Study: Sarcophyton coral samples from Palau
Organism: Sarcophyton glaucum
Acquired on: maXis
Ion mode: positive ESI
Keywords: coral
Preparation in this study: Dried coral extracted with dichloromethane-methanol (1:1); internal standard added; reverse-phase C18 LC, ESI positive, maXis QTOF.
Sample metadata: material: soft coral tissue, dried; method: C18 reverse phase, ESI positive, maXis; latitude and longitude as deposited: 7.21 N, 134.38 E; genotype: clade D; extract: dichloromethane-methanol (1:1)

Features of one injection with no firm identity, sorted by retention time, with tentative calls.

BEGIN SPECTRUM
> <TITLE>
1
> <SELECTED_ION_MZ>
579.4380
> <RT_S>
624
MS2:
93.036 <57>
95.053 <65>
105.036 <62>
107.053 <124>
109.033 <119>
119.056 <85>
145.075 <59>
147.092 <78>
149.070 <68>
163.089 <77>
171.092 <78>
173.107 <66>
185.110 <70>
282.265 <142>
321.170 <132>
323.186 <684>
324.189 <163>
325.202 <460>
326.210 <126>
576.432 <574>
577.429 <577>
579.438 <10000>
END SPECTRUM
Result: No confident match or formula.

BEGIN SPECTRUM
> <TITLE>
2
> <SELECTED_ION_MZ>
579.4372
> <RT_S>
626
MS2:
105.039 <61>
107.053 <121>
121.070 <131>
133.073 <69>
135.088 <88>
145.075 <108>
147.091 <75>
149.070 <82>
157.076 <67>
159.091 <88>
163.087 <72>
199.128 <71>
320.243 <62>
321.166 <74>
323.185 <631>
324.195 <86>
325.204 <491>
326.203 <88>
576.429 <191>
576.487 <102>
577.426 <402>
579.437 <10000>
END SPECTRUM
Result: No annotation.

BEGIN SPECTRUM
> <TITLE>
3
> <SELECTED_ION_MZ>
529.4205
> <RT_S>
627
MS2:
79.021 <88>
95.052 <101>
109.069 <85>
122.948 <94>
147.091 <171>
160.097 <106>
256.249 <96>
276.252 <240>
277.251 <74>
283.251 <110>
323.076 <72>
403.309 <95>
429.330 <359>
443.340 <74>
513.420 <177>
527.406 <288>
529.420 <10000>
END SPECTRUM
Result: Low-mass fragments fit 160.097 C7H14NO3+.

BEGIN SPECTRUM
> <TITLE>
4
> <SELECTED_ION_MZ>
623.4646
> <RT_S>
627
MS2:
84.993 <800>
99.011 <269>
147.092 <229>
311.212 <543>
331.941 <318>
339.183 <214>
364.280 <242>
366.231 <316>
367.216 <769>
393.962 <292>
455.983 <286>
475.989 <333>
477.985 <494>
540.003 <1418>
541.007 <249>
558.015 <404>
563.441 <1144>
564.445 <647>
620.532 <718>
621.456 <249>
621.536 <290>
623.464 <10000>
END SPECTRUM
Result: Losses from the precursor: C2H4O2 to 563.441.

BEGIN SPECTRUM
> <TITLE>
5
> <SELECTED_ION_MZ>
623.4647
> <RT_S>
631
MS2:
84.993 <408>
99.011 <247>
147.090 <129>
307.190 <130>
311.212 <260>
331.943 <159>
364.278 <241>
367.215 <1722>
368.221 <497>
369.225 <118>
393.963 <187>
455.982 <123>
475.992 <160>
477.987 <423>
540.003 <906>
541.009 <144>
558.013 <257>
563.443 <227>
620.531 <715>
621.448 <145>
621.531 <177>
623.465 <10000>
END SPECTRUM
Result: Losses from the precursor: C2H4O2 to 563.443.

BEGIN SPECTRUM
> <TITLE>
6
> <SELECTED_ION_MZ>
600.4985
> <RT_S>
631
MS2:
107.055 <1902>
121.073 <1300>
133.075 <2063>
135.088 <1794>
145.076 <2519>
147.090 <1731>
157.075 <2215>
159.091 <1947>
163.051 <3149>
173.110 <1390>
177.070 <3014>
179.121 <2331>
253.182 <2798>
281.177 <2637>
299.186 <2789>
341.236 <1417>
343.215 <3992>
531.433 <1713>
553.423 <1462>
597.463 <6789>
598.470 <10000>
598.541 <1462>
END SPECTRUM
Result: Low-mass fragments fit 145.076 C9H9N2+.

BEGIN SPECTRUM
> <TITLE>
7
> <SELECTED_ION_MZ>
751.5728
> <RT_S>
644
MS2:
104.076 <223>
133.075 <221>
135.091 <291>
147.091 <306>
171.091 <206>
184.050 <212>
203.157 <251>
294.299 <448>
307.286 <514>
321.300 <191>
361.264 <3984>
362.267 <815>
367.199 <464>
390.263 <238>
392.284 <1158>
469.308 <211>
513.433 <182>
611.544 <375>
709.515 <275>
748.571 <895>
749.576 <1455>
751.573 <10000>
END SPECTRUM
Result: Unknown.

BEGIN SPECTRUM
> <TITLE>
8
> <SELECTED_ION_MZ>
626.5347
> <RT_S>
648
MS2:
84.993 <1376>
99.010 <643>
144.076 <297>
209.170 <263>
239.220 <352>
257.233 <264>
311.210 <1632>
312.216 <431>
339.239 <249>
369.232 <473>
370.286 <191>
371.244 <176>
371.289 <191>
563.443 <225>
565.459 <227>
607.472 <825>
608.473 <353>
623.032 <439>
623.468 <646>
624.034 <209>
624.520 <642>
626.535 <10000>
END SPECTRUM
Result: No confident match or formula.

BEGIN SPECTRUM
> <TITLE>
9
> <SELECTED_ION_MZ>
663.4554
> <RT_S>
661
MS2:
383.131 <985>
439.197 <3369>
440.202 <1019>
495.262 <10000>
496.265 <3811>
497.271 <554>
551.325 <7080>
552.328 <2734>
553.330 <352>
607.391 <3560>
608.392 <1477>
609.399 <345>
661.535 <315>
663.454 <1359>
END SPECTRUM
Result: Ion formula C42H64O4P+; adduct and structure open. This scan alone may not settle the call.

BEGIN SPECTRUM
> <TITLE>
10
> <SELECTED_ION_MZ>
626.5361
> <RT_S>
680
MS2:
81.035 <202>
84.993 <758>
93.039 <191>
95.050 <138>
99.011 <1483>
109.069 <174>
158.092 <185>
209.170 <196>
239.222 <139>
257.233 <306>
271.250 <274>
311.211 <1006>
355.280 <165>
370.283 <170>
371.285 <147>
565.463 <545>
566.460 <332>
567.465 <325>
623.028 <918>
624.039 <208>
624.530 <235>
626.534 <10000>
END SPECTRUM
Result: Low-mass fragments fit 158.092 C6H12N3O2+.

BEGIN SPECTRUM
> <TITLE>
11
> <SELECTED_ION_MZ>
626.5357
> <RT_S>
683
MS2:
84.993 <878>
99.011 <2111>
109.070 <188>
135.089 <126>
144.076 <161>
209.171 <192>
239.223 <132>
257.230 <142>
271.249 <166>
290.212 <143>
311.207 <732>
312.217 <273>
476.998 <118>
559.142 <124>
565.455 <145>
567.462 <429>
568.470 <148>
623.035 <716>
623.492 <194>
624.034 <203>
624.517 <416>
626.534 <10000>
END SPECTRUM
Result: Losses from the precursor: C3H9N to 567.462. Low-mass fragments fit 144.076 C5H10N3O2+.

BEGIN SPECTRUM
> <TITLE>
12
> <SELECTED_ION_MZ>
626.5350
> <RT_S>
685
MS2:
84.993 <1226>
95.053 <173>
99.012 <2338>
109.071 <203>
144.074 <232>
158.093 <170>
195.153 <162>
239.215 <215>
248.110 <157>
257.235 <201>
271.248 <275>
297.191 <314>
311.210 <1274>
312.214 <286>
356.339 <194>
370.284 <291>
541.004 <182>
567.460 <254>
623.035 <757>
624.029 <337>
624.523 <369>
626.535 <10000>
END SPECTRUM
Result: Losses from the precursor: C3H9N to 567.460.

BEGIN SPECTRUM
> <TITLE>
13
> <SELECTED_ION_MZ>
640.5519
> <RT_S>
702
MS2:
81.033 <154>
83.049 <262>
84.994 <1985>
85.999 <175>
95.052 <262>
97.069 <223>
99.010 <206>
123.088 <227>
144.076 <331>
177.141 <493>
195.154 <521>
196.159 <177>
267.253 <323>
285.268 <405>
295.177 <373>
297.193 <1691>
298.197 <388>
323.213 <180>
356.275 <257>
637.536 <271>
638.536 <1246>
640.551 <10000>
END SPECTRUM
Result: Low-mass fragments fit 83.049 C5H7O+, 81.033 C5H5O+.

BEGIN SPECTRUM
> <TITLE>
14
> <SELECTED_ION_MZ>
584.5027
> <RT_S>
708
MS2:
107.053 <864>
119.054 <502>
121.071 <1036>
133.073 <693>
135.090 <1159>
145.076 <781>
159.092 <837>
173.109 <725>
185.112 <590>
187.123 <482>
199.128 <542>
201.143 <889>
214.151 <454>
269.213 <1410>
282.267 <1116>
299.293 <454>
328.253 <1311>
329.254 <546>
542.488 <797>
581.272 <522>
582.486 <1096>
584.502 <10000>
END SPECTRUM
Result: Low-mass fragments fit 145.076 C9H9N2+.

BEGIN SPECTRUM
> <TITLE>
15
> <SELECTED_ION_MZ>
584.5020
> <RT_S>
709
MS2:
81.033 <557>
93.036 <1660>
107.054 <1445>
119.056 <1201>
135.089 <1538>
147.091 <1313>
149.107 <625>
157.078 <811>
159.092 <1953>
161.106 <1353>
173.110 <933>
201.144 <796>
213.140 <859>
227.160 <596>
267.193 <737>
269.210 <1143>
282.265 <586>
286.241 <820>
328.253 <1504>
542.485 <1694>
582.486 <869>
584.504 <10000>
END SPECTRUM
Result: Low-mass fragments fit 149.107 C9H13N2+.

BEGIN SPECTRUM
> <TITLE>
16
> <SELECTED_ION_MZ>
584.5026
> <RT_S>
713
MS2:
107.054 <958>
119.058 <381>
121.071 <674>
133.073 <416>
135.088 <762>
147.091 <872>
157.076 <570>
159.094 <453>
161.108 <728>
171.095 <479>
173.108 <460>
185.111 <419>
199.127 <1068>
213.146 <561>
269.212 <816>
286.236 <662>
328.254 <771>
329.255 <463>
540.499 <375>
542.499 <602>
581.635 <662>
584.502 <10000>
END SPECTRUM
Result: No annotation.

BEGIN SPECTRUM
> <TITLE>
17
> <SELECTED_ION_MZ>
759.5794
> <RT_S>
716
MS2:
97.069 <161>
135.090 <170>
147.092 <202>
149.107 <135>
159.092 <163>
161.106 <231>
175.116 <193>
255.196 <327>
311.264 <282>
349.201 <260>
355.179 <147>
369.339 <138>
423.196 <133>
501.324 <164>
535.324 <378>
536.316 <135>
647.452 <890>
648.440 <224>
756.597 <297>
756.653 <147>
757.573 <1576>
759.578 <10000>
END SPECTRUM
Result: Low-mass fragments fit 149.107 C9H13N2+.

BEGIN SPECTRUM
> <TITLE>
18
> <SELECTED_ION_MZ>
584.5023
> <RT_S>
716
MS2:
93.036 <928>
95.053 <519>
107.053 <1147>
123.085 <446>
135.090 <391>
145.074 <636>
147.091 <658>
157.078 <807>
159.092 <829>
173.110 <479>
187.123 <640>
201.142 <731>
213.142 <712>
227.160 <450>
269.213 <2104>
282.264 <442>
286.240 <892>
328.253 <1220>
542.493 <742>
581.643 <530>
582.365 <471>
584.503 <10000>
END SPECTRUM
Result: Unassigned.

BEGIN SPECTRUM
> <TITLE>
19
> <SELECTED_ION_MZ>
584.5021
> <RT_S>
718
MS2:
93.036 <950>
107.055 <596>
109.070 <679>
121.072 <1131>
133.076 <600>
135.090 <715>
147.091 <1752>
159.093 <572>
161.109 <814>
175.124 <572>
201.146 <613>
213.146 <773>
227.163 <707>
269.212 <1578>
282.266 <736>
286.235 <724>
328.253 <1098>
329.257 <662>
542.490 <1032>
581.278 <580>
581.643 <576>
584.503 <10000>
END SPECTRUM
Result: Losses from the precursor: C2H2O to 542.490.

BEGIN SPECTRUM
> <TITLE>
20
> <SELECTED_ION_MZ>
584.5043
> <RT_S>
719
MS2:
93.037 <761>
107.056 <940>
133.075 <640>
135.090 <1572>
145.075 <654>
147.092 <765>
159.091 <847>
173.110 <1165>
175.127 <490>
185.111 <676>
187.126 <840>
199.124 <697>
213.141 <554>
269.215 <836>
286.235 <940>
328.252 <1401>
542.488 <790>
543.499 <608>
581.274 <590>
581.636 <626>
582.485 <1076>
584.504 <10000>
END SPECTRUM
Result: Not annotated.

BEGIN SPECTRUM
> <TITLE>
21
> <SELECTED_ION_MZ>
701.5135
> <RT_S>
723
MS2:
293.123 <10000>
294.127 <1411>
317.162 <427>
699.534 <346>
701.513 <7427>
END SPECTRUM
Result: Tentative formulas, best first: C38H73N2O7S+ (score 0.10, explains 90%).

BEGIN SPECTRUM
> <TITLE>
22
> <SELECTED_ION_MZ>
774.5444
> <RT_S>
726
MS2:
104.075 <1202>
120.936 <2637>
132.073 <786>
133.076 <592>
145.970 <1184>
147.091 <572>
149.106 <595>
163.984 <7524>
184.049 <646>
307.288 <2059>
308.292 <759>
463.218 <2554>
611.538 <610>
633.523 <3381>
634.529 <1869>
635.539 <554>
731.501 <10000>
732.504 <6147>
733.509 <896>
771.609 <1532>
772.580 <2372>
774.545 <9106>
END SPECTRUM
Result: Losses from the precursor: C2H8NO4P to 633.523.
